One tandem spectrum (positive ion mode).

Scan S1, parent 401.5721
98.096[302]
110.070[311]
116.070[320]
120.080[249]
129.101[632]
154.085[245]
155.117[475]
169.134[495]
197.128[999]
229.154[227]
Small ions: 116.070 C5H10NO2+, 98.096 C6H12N+. tR 3.8 min.

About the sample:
Sample origin: Photorhabdus or Xenorhabdus
MS platform: impact
Preparation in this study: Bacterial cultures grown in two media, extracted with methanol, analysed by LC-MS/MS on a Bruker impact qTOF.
Material: bacterial culture extract
Method: Bruker impact qTOF LC-MS/MS
Extract: methanol
Title: PhotoXeno Thai screen
